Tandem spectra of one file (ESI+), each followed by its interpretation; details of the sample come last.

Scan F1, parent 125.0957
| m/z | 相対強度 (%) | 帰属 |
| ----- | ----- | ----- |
| 41.0399 | 10 |  |
| 43.0184 | 28 | C2H3O+ (C6H10 lost) |
| 45.0339 | 26 | C2H5O+ (C6H8 lost) |
| 50.9532 | 27 |  |
| 53.0033 | 33 | C3HO+ (C5H12 lost) |
| 55.0177 | 97 | C3H3O+ (C5H10 lost) |
| 55.0420 | 14 |  |
| 55.0545 | 100 | C4H7+ (C4H6O lost) |
| 57.9345 | 44 |  |
| 68.9609 | 13 |  |
| 77.0390 | 31 | C6H5+ (C2H8O lost) |
| 82.9792 | 21 |  |
| 84.9366 | 12 |  |
| 91.0543 | 40 | C7H7+ (CH6O lost) |
| 98.9835 | 32 |  |
| 104.9611 | 10 |  |
| 106.9797 | 10 |  |
| 107.0495 | 27 |  |
What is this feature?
Best ion formula, uncertain: C8H13O+. Confidence 0.78.

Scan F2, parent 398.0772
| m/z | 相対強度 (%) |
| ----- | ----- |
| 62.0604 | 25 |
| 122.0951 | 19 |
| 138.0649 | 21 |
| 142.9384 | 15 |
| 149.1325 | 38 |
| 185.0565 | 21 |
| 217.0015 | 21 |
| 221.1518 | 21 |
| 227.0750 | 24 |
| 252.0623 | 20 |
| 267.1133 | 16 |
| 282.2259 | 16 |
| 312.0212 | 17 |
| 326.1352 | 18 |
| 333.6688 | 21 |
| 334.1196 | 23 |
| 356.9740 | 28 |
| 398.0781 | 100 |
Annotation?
Fragments with one fitting formula: 149.1325 C11H17+, 62.0604 C2H8NO+.

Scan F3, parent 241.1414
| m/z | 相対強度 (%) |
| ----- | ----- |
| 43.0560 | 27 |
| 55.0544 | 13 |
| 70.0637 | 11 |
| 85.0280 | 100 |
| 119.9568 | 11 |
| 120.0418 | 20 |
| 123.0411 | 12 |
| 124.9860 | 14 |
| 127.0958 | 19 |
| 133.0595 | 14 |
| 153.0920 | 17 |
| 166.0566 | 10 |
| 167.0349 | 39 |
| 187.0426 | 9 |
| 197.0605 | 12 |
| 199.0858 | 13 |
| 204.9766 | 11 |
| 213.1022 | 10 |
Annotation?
Fragments with one fitting formula: 85.0280 C4H5O2+, 55.0544 C4H7+.

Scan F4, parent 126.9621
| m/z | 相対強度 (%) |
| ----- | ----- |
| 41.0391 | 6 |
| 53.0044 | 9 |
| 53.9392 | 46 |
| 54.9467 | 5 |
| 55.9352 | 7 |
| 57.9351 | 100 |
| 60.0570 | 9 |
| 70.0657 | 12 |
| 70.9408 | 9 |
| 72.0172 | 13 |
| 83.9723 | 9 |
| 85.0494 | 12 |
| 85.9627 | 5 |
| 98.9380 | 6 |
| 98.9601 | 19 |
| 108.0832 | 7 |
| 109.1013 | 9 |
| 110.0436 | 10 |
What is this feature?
Likely inorganic or metal-containing ion. Confidence 0.80.

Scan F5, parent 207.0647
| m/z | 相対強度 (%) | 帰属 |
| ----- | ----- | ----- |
| 69.0345 | 16 | C4H5O+ (C7H6O3 lost) |
| 77.0398 | 12 |  |
| 80.9726 | 6 |  |
| 91.0541 | 17 | C7H7+ (C4H4O4 lost) |
| 103.0550 | 13 | C8H7+ (C3H4O4 lost) |
| 119.0710 | 7 |  |
| 130.9250 | 8 |  |
| 132.9024 | 9 |  |
| 133.1030 | 13 |  |
| 134.0932 | 6 |  |
| 136.0617 | 6 |  |
| 136.1064 | 13 |  |
| 146.0701 | 8 |  |
| 149.0946 | 10 |  |
| 159.0431 | 100 | C10H7O2+ (CH4O2 lost) |
| 161.1058 | 14 |  |
| 161.1276 | 6 |  |
| 174.9126 | 7 |  |
What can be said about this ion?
Likely formula C11H10O4 ([M+H]+, ion C11H11O4+). Confidence 0.79.

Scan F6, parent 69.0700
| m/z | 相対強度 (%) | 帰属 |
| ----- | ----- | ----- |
| 40.4935 | 32 |  |
| 41.0390 | 100 | C3H5+ (C2H4 lost) |
| 42.0336 | 30 |  |
| 53.0384 | 11 | C4H5+ (CH4 lost) |
Best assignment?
Best ion formula, uncertain: C5H9+. Confidence 0.88.
Possible structures for C5H10O [M+H-H2O]+ (probability): 2-methyl-3-buten-2-ol, C=CC(C)(C)O 21%; PRENOL, CC(C)=CCO 4%; none of these 75%

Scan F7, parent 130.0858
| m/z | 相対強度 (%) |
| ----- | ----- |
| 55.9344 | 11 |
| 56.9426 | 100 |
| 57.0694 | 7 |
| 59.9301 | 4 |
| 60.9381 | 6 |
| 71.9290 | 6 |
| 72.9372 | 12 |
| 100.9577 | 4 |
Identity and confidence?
Best ion formula, uncertain: C6H12NO2+. This spectrum alone may not be enough to confirm it. Some main peaks are unassigned, so the spectrum may be mixed.

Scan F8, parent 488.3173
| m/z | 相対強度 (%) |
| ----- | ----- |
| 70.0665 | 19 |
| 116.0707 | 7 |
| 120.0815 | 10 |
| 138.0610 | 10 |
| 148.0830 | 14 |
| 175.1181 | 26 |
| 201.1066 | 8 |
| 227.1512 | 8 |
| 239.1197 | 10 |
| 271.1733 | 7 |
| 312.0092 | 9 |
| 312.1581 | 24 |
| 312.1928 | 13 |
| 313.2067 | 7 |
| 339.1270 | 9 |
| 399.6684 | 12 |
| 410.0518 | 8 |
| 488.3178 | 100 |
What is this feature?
Fragments with one fitting formula: 120.0815 C8H10N+, 116.0707 C5H10NO2+. Often a marker: 120.0815 (phenylalanine immonium); isomers are possible.

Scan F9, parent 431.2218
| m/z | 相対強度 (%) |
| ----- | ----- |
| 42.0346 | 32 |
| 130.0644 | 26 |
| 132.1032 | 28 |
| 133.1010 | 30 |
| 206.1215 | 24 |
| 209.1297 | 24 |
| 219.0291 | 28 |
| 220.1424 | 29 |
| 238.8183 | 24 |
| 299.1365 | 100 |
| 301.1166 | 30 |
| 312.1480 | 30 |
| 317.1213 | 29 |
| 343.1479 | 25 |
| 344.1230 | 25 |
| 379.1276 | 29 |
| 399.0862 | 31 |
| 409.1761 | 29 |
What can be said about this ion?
Fragments with one fitting formula: 133.1010 C10H13+, 130.0644 C9H8N+, 42.0346 C2H4N+. Often a marker: 130.0644 (indole methylene); isomers are possible.

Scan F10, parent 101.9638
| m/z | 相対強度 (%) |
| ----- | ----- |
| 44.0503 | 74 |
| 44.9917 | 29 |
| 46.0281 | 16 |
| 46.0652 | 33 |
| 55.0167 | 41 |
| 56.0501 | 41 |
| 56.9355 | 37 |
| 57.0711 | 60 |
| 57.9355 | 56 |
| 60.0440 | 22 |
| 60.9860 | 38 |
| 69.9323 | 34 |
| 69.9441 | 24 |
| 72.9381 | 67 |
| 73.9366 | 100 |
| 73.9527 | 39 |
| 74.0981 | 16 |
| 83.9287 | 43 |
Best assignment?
No confident match or formula.

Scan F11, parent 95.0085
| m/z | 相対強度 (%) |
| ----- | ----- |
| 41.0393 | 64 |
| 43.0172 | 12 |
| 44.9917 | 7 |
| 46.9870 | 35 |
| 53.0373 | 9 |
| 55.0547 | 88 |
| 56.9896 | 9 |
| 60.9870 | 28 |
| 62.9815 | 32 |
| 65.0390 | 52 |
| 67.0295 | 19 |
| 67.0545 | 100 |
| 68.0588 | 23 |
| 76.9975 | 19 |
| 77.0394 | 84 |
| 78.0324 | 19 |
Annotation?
Mass differences fit H2O to 76.9975, CH4O to 62.9815. Fragments with one fitting formula: 43.0172 C2H3O+.

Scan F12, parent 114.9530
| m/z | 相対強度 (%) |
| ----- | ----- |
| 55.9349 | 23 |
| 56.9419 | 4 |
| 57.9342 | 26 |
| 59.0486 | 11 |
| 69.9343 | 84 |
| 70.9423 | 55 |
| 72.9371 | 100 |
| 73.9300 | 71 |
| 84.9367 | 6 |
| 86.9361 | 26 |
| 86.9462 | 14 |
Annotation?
Likely inorganic or metal-containing ion. Confidence 0.80.

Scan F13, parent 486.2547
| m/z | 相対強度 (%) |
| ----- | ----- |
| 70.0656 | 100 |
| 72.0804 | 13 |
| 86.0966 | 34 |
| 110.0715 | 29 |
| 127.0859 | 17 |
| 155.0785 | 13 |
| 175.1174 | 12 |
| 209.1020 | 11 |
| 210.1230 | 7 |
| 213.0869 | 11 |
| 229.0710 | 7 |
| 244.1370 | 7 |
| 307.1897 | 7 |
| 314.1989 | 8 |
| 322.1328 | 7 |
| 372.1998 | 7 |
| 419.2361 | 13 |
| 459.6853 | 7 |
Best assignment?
Fragments with one fitting formula: 86.0966 C5H12N+, 72.0804 C4H10N+, 70.0656 C4H8N+. Often a marker: 86.0966 (leucine or isoleucine immonium), 70.0656 (proline immonium); isomers are possible.

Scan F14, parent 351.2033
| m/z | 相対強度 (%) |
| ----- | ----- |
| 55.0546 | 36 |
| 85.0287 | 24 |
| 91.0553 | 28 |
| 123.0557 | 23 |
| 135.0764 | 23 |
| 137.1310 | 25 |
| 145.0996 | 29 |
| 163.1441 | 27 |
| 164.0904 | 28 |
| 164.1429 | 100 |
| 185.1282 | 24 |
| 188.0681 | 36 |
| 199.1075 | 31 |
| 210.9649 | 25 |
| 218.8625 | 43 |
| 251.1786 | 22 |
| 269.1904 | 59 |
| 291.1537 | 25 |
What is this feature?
Fragments with one fitting formula: 164.1429 C11H18N+, 91.0553 C7H7+, 85.0287 C4H5O2+, 55.0546 C4H7+. Often a marker: 91.0553 (benzyl or tropylium); isomers are possible.

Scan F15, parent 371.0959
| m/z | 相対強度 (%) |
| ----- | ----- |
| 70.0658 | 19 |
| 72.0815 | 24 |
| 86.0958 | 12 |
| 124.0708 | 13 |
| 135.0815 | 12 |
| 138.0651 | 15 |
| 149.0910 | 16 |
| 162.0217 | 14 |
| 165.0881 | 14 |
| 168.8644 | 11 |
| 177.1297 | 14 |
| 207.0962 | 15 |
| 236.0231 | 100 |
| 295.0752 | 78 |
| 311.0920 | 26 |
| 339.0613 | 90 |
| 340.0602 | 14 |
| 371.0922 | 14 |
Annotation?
Fragments with one fitting formula: 149.0910 C5H13N2O3+, 135.0815 C9H11O+, 86.0958 C5H12N+, 72.0815 C4H10N+, 70.0658 C4H8N+. Often a marker: 70.0658 (proline immonium); isomers are possible.

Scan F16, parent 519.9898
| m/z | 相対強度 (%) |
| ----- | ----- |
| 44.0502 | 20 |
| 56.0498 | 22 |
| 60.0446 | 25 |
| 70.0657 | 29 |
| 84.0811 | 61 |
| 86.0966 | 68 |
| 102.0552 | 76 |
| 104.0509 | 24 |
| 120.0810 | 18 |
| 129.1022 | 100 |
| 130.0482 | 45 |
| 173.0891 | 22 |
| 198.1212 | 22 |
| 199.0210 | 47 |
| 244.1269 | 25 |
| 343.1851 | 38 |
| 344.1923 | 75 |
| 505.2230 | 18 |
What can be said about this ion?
Fragments with one fitting formula: 120.0810 C8H10N+, 102.0552 C4H8NO2+, 86.0966 C5H12N+, 84.0811 C5H10N+, 70.0657 C4H8N+, 60.0446 C2H6NO+, 56.0498 C3H6N+, 44.0502 C2H6N+. Often a marker: 120.0810 (phenylalanine immonium), 86.0966 (leucine or isoleucine immonium), 84.0811 (lysine or pipecolate immonium); isomers are possible.

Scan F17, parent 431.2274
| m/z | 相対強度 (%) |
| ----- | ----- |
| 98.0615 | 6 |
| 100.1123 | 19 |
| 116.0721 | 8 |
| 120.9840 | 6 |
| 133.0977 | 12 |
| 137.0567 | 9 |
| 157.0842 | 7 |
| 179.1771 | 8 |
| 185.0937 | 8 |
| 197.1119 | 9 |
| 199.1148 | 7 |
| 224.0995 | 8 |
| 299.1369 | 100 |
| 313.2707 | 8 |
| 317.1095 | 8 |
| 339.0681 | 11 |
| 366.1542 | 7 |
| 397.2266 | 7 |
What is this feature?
Fragments with one fitting formula: 100.1123 C6H14N+.

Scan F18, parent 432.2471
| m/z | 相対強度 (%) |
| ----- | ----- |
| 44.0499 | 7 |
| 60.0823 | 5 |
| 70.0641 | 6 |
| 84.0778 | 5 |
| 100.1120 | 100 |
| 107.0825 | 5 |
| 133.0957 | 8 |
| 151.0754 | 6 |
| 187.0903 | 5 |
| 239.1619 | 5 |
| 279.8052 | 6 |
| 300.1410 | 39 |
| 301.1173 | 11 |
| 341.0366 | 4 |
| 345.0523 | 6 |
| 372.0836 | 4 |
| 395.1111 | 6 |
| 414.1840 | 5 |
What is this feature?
Fragments with one fitting formula: 100.1120 C6H14N+, 70.0641 C4H8N+, 44.0499 C2H6N+.

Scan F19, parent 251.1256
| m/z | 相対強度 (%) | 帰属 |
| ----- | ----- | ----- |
| 41.0383 | 24 | C3H5+ |
| 43.0178 | 38 | C2H3O+ |
| 57.0716 | 44 |  |
| 67.0543 | 40 | C5H7+ (C7H13NaO4 lost) |
| 83.0493 | 23 | C5H7O+ (C7H13NaO3 lost) |
| 83.0845 | 16 | C6H11+ (C6H9NaO4 lost) |
| 98.9843 | 100 |  |
| 124.9518 | 21 |  |
| 125.0596 | 15 | C7H9O2+ (C5H11NaO2 lost) |
| 131.0843 | 34 | C10H11+ (C2H9NaO4 lost) |
| 136.9263 | 32 |  |
| 144.0929 | 23 | C11H12+• |
| 155.9805 | 27 |  |
| 164.0170 | 21 |  |
| 186.9022 | 21 |  |
| 193.0751 | 23 |  |
| 215.1028 | 15 |  |
| 220.1195 | 19 |  |
What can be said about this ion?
Best ion formula, uncertain: C12H20NaO4+. Confidence 0.81.

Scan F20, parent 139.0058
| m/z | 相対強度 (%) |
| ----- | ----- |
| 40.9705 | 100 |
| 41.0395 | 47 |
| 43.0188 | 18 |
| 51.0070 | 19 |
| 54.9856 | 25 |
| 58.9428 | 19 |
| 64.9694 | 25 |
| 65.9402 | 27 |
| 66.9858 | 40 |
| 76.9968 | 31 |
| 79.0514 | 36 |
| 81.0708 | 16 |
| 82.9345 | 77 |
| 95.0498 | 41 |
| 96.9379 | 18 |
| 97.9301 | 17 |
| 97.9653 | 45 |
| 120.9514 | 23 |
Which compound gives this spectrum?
Fragments with one fitting formula: 43.0188 C2H3O+, 41.0395 C3H5+.

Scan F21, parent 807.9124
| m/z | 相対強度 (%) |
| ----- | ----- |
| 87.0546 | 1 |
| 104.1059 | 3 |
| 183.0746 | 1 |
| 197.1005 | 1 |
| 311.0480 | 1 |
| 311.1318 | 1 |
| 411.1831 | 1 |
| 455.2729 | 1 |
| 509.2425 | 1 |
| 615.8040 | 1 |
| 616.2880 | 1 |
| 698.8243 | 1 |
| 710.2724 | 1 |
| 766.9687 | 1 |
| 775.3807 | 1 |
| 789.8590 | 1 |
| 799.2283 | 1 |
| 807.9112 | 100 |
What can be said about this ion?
Fragments with one fitting formula: 104.1059 C5H14NO+, 87.0546 C3H7N2O+. Often a marker: 104.1059 (choline); isomers are possible.

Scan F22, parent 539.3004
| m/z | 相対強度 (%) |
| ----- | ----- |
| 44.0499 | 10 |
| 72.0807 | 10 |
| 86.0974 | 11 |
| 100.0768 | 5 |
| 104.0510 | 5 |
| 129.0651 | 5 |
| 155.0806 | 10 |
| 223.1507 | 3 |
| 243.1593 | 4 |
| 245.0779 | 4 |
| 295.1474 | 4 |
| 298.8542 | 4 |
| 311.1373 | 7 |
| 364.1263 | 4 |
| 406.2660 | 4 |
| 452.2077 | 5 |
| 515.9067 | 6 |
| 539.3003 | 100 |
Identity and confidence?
Fragments with one fitting formula: 100.0768 C5H10NO+, 86.0974 C5H12N+, 72.0807 C4H10N+, 44.0499 C2H6N+. Often a marker: 86.0974 (leucine or isoleucine immonium); isomers are possible.

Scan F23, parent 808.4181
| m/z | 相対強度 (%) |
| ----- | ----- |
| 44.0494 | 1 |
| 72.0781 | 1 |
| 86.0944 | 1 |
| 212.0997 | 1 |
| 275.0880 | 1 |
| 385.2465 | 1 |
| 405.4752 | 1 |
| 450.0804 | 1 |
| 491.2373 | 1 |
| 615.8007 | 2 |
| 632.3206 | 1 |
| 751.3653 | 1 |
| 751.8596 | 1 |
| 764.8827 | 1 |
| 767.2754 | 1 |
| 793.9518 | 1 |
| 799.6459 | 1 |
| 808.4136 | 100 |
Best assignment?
Fragments with one fitting formula: 44.0494 C2H6N+.

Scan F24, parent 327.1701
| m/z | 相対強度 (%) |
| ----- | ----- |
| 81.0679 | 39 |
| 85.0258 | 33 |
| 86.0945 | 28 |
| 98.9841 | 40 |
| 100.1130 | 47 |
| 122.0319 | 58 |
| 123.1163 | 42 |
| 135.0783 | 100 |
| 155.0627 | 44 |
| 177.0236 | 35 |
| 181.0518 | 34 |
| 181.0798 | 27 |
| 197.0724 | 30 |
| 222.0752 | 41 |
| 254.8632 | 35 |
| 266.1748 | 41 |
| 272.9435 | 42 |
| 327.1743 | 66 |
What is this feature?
Fragments with one fitting formula: 123.1163 C9H15+, 100.1130 C6H14N+.

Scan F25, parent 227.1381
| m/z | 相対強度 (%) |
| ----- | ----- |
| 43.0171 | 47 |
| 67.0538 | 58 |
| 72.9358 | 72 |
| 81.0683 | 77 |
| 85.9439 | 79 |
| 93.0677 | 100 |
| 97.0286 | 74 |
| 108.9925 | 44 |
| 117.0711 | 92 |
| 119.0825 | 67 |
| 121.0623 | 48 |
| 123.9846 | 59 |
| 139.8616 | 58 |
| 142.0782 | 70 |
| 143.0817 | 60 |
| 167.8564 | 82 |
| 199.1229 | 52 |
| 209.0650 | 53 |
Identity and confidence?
Fragments with one fitting formula: 67.0538 C5H7+, 43.0171 C2H3O+.

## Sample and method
Sample origin: Homo sapiens
Instrument: 6545 Q-TOF LC/MS
Data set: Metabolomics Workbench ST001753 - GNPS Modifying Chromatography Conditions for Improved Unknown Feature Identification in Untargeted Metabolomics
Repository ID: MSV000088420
